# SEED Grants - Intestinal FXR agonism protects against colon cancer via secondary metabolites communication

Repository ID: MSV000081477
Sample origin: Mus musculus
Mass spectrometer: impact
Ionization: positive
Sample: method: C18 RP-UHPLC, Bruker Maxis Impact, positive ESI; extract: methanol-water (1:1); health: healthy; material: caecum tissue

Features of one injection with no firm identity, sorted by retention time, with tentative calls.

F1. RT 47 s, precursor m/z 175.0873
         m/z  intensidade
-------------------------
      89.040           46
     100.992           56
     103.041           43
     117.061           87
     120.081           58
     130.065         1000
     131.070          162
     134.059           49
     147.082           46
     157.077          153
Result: Ion C10H11N2O+, likely [M+H]+ of C10H10N2O; structure open. A better scan would help confirm this.
Structure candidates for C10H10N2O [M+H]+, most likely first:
  2-amino-1-(1H-indol-3-yl)ethanone, NCC(=O)c1c[nH]c2ccccc12, p=0.14
  something else, p=0.86
Peak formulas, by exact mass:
  m/z 120.081 C8H10N+ (loss of C2HNO)
  m/z 130.065 C9H8N+ (loss of CH3NO)
  m/z 157.077 C10H9N2+ (loss of H2O)

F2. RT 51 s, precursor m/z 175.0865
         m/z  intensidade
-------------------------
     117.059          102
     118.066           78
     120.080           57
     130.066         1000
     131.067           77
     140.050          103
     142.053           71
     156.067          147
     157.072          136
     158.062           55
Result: Ion C10H11N2O+, likely [M+H]+ of C10H10N2O; structure open. A better scan would help confirm this.
Structure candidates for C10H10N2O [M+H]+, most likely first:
  2-amino-1-(1H-indol-3-yl)ethanone, NCC(=O)c1c[nH]c2ccccc12, p=0.31
  something else, p=0.69
Peak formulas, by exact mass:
  m/z 118.066 C8H8N+ (loss of C2H3NO)
  m/z 120.080 C8H10N+ (loss of C2HNO)
  m/z 130.066 C9H8N+ (loss of CH3NO)
  m/z 140.050 C10H6N+ (loss of H2O + NH3)

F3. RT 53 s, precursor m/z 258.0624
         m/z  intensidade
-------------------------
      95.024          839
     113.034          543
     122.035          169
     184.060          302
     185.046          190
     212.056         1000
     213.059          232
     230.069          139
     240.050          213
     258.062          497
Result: Best ion formula, uncertain: C11H8N5O3+.
Peak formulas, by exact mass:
  m/z 95.024 C4H3N2O+
  m/z 122.035 C5H4N3O+
  m/z 185.046 C9H5N4O+ (loss of C2H3NO2)
  m/z 212.056 C10H6N5O+ (loss of CH2O2)
  m/z 258.062 C11H8N5O3+ precursor

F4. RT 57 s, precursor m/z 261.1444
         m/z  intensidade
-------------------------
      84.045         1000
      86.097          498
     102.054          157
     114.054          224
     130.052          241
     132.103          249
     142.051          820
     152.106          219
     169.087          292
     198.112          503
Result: Ion C11H21N2O5+, likely [M+H]+ of C11H20N2O5; structure open. Class: Carboxylic acids and derivatives. A better scan would help confirm this.
Structure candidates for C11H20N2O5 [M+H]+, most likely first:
  gamma-Glutamylleucine, CC(C)CC(NC(=O)CCC(N)C(=O)O)C(=O)O, p=0.14
  gamma-Glu-Ile, CCC(C)C(NC(=O)CCC(N)C(=O)O)C(=O)O, p=0.14
  something else, p=0.72
Peak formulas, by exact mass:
  m/z 84.045 C4H6NO+
  m/z 86.097 C5H12N+
  m/z 102.054 C4H8NO2+
  m/z 130.052 C8H6N2+•
  m/z 132.103 C6H14NO2+
  m/z 152.106 C9H14NO+
  m/z 169.087 C9H13O3+ (loss of C2H8N2O2)
  m/z 198.112 C10H16NO3+ (loss of CH5NO2)

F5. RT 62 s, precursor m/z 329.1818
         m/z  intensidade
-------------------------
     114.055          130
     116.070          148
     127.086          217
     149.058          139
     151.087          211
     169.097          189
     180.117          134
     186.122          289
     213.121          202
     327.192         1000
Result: By mass alone: 151.087 C8H11N2O+, 127.086 C6H11N2O+, 114.055 C5H8NO2+.

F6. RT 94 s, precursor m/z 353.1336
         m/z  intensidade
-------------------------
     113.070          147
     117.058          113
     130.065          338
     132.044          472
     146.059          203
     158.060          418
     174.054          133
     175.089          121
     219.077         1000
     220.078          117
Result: By mass alone: 130.065 C9H8N+. Often a marker: 130.065 (indole methylene); isomers are possible.

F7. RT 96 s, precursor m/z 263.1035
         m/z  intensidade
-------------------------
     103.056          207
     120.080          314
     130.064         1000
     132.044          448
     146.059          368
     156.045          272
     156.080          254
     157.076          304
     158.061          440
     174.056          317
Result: By mass alone: 157.076 C10H9N2+, 156.080 C11H10N+, 120.080 C8H10N+. Often a marker: 120.080 (phenylalanine immonium); isomers are possible.

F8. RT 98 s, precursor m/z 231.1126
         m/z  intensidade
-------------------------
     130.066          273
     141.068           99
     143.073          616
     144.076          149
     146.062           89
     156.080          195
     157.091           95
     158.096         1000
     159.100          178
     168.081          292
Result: Likely Tetrahydroharman-3-carboxylic acid, CC1NC(C(=O)O)Cc2c1[nH]c1ccccc21 (C13H14N2O2, [M+H]+). Class: Harmala alkaloids. A better scan would help confirm this.
Structure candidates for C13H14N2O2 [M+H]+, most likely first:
  Tetrahydroharman-3-carboxylic acid, CC1NC(C(=O)O)Cc2c1[nH]c1ccccc21, p=0.80
  something else, p=0.20
Peak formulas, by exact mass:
  m/z 130.066 C9H8N+ indolylmethyl (quinolinium)
  m/z 143.073 C10H9N+•
  m/z 156.080 C11H10N+ (loss of C2H5NO2)
  m/z 158.096 C11H12N+ (loss of C2H3NO2)
  m/z 168.081 C12H10N+ (loss of CH5NO2)

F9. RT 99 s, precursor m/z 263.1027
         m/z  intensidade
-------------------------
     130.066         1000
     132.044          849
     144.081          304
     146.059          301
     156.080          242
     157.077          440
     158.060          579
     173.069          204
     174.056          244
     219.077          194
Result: Best ion formula, uncertain: C13H15N2O4+. A better scan would help confirm this.
Structure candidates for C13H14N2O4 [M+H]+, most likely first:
  CC(=O)N1C(C(=O)O)CC2(O)c3ccccc3NC12, p=0.21
  something else, p=0.79
Peak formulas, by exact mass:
  m/z 130.066 C9H8N+
  m/z 132.044 C8H6NO+
  m/z 144.081 C10H10N+
  m/z 156.080 C11H10N+
  m/z 157.077 C10H9N2+
  m/z 158.060 C10H8NO+
  m/z 174.056 C10H8NO2+ (loss of C3H7NO2)
  m/z 219.077 C11H11N2O3+ (loss of C2H4O)

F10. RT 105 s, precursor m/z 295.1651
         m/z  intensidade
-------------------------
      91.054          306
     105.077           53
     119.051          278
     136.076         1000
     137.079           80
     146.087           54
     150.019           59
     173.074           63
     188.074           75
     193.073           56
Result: Ion C15H23N2O4+, likely [M+H]+ of C15H22N2O4; structure open. Class: Carboxylic acids and derivatives. A better scan would help confirm this.
Peak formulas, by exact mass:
  m/z 91.054 C7H7+
  m/z 136.076 C8H10NO+
  m/z 150.019 C7H4NO3+

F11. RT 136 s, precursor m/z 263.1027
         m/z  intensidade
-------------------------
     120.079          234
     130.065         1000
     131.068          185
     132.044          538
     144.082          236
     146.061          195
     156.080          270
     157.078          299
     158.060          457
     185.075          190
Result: By mass alone: 156.080 C11H10N+, 130.065 C9H8N+. Often a marker: 130.065 (indole methylene); isomers are possible.

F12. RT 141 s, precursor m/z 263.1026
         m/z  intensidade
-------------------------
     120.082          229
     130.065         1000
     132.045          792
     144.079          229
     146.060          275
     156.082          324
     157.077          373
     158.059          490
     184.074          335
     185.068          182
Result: Formula candidates: C13H15N2O4+, score 0.82. Top candidate: [M+H]+ of C13H14N2O4. Under C13H15N2O4+: fragments: 158.059 C10H8NO+, 157.077 C10H9N2+, 146.060 C9H8NO+, 132.045 C8H6NO+, 130.065 C9H8N+.

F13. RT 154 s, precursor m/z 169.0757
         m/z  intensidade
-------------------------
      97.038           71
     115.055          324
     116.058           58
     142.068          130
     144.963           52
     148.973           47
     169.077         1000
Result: Ion formula C11H9N2+; adduct and structure open. A better scan would help confirm this.

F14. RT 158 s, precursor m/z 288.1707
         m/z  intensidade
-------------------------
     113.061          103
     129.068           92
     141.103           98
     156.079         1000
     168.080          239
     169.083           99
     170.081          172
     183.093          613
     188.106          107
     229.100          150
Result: Best ion formula, uncertain: C16H22N3O2+. A better scan would help confirm this. Some main peaks are unassigned, so the spectrum may be mixed.

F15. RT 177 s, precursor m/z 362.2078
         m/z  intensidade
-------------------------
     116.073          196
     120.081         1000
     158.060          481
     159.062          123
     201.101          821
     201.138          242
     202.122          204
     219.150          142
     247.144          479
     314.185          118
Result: Ion C19H28N3O4+, likely [M+H]+ of C19H27N3O4; structure open. A better scan would help confirm this.
Structure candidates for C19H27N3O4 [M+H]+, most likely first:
  Val-Phe-Pro, CC(C)C(N)C(=O)NC(Cc1ccccc1)C(=O)N1CCCC1C(=O)O, p=0.28
  Phe-Val-Pro, CC(C)C(NC(=O)C(N)Cc1ccccc1)C(=O)N1CCCC1C(=O)O, p=0.19
  CCCC(N)C(=O)NC(Cc1ccccc1)C(=O)N1CCCC1C(=O)O (in silico), p=0.04
  something else, p=0.49
Peak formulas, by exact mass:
  m/z 120.081 C8H10N+
  m/z 158.060 C10H8NO+
  m/z 201.101 C12H13N2O+
  m/z 201.138 C13H17N2+
  m/z 202.122 C13H16NO+
  m/z 219.150 C13H19N2O+
  m/z 247.144 C14H19N2O2+

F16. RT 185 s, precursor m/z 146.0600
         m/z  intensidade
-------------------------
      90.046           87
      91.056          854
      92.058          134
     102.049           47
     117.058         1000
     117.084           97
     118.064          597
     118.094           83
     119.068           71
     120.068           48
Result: Ion formula C9H8NO+; adduct and structure open. Class: Indoles and derivatives. A better scan would help confirm this.
Peak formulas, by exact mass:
  m/z 117.058 C8H7N+•
  m/z 118.064 C8H8N+ (loss of CO)

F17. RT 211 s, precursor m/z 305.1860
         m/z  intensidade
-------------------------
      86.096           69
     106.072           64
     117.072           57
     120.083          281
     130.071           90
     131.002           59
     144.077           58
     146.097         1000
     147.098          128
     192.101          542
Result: Ion C17H25N2O3+, likely [M+H]+ of C17H24N2O3; structure open. A better scan would help confirm this.
Peak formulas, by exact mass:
  m/z 86.096 C5H12N+
  m/z 146.097 C10H12N+
  m/z 192.101 C11H14NO2+

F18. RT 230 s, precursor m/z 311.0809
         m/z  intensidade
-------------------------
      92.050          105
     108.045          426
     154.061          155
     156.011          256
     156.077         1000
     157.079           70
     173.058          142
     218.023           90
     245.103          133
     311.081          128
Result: Likely Sulfadimethoxine, COc1cc(NS(=O)(=O)c2ccc(N)cc2)nc(OC)n1 (C12H14N4O4S, [M+H]+). Class: Benzene and substituted derivatives.
Structure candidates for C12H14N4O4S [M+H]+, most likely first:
  Sulfadimethoxine, COc1cc(NS(=O)(=O)c2ccc(N)cc2)nc(OC)n1, p=0.79
  sulphamoprine, COc1cc(OC)nc(NS(=O)(=O)c2ccc(N)cc2)n1, p=0.09
  Sulfadoxine, COc1ncnc(NS(=O)(=O)c2ccc(N)cc2)c1OC, p=0.05
  something else, p=0.07
Peak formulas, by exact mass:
  m/z 92.050 C6H6N+ (*c1ccc(N)cc1)
  m/z 108.045 C6H6NO+
  m/z 154.061 C6H8N3O2+ (*Nc1cc(OC)nc(OC)n1)
  m/z 156.011 C6H6NO2S+ (*S(=O)(=O)c1ccc(N)cc1)
  m/z 156.077 C6H10N3O2+ (*Nc1cc(OC)nc(OC)n1)
  m/z 173.058 C9H7N3O+•
  m/z 218.023 C6H8N3O4S+ (*S(=O)(=O)Nc1cc(OC)nc(OC)n1)
  m/z 245.103 C12H13N4O2+ (loss of H2O2S)
  m/z 311.081 C12H15N4O4S+ precursor

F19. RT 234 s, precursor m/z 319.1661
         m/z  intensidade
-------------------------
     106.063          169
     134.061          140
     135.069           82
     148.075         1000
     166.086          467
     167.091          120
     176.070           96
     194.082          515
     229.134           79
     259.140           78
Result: Ion C17H23N2O4+, likely [M+H]+ of C17H22N2O4; structure open.
Peak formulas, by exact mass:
  m/z 148.075 C9H10NO+
  m/z 166.086 C9H12NO2+
  m/z 176.070 C10H10NO2+
  m/z 194.082 C10H12NO3+
  m/z 229.134 C14H17N2O+ (loss of C3H6O3)

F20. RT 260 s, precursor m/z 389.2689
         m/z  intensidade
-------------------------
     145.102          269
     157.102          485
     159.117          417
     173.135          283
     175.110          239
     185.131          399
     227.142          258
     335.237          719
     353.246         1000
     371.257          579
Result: Ion C24H37O4+, likely [M+H]+ of C24H36O4; structure open.

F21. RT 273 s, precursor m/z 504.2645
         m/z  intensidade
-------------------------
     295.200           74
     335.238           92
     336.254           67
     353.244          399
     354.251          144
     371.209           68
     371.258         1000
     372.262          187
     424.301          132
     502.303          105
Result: Ion formula C24H42NO8S+; adduct and structure open. A better scan would help confirm this. Some main peaks are unassigned, so the spectrum may be mixed.

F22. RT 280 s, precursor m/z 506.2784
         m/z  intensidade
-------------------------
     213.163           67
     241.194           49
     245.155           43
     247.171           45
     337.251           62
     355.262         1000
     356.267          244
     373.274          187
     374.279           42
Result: Ion formula C24H44NO8S+; adduct and structure open. A better scan would help confirm this.

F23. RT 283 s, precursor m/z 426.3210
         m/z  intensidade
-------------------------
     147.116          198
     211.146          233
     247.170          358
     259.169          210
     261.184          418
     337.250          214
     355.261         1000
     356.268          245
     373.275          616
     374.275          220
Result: Ion formula C24H44NO5+; adduct and structure open.

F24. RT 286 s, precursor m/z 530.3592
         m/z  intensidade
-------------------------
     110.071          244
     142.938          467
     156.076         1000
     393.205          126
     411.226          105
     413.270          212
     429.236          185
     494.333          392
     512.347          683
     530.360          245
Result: Tentatively His-CDCA, CC(CCC(=O)NC(Cc1cnc[nH]1)C(=O)O)C1CCC2C3C(O)CC4CC(O)CCC4(C)C3CCC12C or a related isomer (C30H47N3O5, [M+H]+). Class: Steroids and steroid derivatives.
Peak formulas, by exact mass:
  m/z 110.071 C5H8N3+
  m/z 156.076 C6H10N3O2+
  m/z 413.270 C26H37O4+
  m/z 512.347 C30H46N3O4+ (loss of H2O)
  m/z 530.360 C30H48N3O5+ precursor

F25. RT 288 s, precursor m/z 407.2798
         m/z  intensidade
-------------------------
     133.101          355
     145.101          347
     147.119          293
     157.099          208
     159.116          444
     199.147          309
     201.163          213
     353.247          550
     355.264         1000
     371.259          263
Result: Ion formula C24H39O5+; adduct and structure open. A better scan would help confirm this.

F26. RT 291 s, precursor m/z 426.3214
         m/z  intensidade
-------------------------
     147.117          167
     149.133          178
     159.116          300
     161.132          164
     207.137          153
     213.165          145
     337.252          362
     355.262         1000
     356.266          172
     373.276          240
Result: Likely Muricholic acid, CC(CCC(=O)O)C1CCC2C3C(O)C(O)C4CC(O)CCC4(C)C3CCC12C (C24H40O5, [M+NH4]+). Class: Steroids and steroid derivatives.
Structure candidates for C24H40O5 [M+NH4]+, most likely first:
  Muricholic acid, CC(CCC(=O)O)C1CCC2C3C(O)C(O)C4CC(O)CCC4(C)C3CCC12C, p=0.71
  CC(CCC(=O)O)C1CCC2C3C(O)CC4CC(O)CCC4(C)C3C(O)CC12C, p=0.05
  something else, p=0.24
Peak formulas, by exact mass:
  m/z 147.117 C11H15+
  m/z 149.133 C11H17+
  m/z 161.132 C12H17+
  m/z 337.252 C24H33O+ (loss of H11NO4)
  m/z 355.262 C24H35O2+ (loss of H9NO3)

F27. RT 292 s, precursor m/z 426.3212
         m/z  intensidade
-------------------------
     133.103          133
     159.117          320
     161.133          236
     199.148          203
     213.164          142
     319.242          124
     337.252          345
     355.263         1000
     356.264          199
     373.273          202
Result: Likely Muricholic acid, CC(CCC(=O)O)C1CCC2C3C(O)C(O)C4CC(O)CCC4(C)C3CCC12C (C24H40O5, [M+NH4]+). Class: Steroids and steroid derivatives.
Structure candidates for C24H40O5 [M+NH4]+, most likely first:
  Muricholic acid, CC(CCC(=O)O)C1CCC2C3C(O)C(O)C4CC(O)CCC4(C)C3CCC12C, p=0.70
  CC(CCC(=O)O)C1CCC2C3C(O)CC4CC(O)CCC4(C)C3C(O)CC12C, p=0.05
  something else, p=0.25
Peak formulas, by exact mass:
  m/z 159.117 C12H15+
  m/z 161.133 C12H17+
  m/z 199.148 C15H19+
  m/z 213.164 C16H21+
  m/z 337.252 C24H33O+ (loss of H11NO4)
  m/z 355.263 C24H35O2+ (loss of H9NO3)
  m/z 373.273 C24H37O3+ (loss of 2 H2O + NH3)

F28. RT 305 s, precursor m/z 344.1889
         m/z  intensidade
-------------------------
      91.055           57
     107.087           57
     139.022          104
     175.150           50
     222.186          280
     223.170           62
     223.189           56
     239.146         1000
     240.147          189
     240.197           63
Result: Best ion formula, uncertain: C17H30NO4S+.
Peak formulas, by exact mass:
  m/z 139.022 C7H7OS+
  m/z 222.186 C14H24NO+
  m/z 223.170 C14H23O2+
  m/z 239.146 C14H23OS+

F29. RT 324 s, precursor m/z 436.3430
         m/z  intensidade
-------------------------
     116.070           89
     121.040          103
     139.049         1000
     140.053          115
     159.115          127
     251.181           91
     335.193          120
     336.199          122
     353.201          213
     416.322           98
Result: Ion formula C26H46NO4+; adduct and structure open. A better scan would help confirm this. Some main peaks are unassigned, so the spectrum may be mixed.

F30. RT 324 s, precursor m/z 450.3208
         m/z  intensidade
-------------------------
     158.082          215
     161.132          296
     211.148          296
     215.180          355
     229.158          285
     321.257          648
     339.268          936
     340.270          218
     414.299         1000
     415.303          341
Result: Likely Glycoursodeoxycholic acid, CC(CCC(=O)NCC(=O)O)C1CCC2C3C(O)CC4CC(O)CCC4(C)C3CCC12C (C26H43NO5, [M+H]+). Class: Steroids and steroid derivatives.
Structure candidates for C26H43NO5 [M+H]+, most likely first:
  Glycoursodeoxycholic acid, CC(CCC(=O)NCC(=O)O)C1CCC2C3C(O)CC4CC(O)CCC4(C)C3CCC12C, p=0.81
  glycodeoxycholic acid, CC(CCC(=O)NCC(=O)O)C1CCC2C3CCC4CC(O)CCC4(C)C3CC(O)C12C, p=0.03
  something else, p=0.16
Peak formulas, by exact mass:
  m/z 158.082 C7H12NO3+ (*C(C)CCC(=O)NCC(=O)O)
  m/z 161.132 C12H17+
  m/z 211.148 C16H19+
  m/z 215.180 C16H23+
  m/z 229.158 C16H21O+
  m/z 321.257 C24H33+
  m/z 339.268 C24H35O+
  m/z 414.299 C26H40NO3+ (loss of 2 H2O)

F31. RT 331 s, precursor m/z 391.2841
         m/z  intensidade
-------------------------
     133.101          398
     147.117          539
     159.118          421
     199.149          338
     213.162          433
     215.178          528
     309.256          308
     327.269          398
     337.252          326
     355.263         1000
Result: Ion C24H39O4+, likely [M+H]+ of C24H38O4; structure open.

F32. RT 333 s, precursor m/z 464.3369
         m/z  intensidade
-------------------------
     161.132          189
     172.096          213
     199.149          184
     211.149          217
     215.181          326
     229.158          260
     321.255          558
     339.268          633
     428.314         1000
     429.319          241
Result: Ion formula C27H46NO5+; adduct and structure open.

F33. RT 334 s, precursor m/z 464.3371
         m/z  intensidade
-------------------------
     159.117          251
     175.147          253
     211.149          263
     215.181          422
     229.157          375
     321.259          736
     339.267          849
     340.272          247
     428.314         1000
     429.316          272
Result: Ion formula C27H46NO5+; adduct and structure open.

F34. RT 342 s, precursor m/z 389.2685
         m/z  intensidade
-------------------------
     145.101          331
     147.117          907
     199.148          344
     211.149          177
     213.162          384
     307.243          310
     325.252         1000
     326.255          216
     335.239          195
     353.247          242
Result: [M+H]+ of C24H36O4; best candidate, uncertain: 3,12-Diketocholanic acid, CC(CCC(=O)O)C1CCC2C3CCC4CC(=O)CCC4(C)C3CC(=O)C12C. Class: Steroids and steroid derivatives.
Structure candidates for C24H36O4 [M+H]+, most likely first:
  3,12-Diketocholanic acid, CC(CCC(=O)O)C1CCC2C3CCC4CC(=O)CCC4(C)C3CC(=O)C12C, p=0.68
  7,12-Dioxo-5beta-cholan-24-oic acid, CC(CCC(=O)O)C1CCC2C3C(=O)CC4CCCCC4(C)C3CC(=O)C12C, p=0.03
  something else, p=0.29
Peak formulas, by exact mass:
  m/z 145.101 C11H13+
  m/z 147.117 C11H15+
  m/z 199.148 C15H19+
  m/z 211.149 C16H19+
  m/z 307.243 C23H31+ (loss of CH6O4)
  m/z 325.252 C23H33O+ (loss of CH2O2 + H2O)
  m/z 353.247 C24H33O2+ (loss of 2 H2O)
